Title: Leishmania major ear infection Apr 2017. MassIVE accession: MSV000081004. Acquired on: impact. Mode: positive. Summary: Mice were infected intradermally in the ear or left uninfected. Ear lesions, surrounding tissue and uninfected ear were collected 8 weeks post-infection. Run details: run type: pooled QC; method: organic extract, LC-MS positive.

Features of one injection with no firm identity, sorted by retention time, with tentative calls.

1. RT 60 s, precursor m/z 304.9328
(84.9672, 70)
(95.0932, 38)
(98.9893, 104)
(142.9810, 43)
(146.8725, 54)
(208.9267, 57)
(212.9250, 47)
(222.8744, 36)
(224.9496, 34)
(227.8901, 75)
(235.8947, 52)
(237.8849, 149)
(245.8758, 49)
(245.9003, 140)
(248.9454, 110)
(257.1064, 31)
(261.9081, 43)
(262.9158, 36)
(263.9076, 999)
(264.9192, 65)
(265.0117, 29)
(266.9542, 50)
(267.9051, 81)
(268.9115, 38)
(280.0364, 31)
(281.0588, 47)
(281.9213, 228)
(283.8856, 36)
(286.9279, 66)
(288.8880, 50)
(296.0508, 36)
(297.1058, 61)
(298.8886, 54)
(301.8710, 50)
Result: Reads as inorganic or metal-containing ion. A better scan would help confirm this. Confidence 0.78.

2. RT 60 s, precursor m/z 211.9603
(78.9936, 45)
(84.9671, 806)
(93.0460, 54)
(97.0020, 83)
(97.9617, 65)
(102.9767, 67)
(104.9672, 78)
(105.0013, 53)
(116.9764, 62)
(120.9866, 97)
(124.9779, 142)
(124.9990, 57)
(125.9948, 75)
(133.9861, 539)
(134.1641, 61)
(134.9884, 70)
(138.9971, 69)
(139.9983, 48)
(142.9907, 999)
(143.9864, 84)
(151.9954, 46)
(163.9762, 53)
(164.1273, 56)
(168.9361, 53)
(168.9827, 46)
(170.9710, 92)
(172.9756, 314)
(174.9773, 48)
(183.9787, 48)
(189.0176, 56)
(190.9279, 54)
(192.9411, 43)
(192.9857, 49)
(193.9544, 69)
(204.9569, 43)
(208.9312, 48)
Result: Reads as inorganic or metal-containing ion. Confidence 0.80.

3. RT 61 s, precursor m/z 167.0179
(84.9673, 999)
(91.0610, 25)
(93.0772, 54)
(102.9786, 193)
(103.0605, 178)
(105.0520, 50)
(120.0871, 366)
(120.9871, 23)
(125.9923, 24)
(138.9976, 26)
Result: Reads as inorganic or metal-containing ion. A better scan would help confirm this. Confidence 0.77.

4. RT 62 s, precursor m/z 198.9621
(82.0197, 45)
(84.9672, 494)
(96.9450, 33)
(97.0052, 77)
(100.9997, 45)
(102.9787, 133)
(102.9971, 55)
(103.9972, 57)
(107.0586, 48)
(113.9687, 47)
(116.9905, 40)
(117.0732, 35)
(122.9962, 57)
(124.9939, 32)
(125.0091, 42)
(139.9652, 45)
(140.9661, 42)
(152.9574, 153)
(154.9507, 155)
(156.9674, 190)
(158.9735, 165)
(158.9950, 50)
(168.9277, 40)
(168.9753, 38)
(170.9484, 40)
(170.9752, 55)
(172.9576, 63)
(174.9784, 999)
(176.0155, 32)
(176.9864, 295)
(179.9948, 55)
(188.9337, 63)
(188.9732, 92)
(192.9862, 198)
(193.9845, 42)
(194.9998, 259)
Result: Reads as inorganic or metal-containing ion. Confidence 0.80.

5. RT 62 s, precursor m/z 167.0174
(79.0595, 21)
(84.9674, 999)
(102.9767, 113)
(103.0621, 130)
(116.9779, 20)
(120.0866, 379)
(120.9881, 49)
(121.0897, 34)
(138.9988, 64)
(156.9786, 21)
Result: Reads as inorganic or metal-containing ion. A better scan would help confirm this. Confidence 0.78.

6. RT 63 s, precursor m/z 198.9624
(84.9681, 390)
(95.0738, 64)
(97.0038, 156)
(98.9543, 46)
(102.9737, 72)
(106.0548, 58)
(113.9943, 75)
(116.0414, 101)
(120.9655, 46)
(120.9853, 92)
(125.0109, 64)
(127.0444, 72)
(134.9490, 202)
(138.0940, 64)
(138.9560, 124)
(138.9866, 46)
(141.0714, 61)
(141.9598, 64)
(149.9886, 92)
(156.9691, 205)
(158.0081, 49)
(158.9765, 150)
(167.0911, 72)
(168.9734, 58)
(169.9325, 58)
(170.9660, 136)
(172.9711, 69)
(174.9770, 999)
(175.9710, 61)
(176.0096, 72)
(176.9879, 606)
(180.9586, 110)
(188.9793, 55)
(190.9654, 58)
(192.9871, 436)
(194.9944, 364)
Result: Reads as inorganic or metal-containing ion. Confidence 0.80.

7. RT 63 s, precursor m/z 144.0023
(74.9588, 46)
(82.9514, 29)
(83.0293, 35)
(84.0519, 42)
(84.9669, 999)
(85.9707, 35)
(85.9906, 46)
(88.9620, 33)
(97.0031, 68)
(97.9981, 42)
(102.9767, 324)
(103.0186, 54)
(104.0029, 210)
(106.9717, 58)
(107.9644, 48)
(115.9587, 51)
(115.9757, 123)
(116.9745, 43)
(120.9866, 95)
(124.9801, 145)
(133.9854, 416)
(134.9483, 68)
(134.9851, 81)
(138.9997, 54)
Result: Reads as inorganic or metal-containing ion. Confidence 0.80.

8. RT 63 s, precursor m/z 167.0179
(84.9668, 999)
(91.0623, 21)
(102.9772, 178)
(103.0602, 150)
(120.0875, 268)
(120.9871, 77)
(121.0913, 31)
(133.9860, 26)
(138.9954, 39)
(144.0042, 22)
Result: Reads as inorganic or metal-containing ion. A better scan would help confirm this. Confidence 0.75.
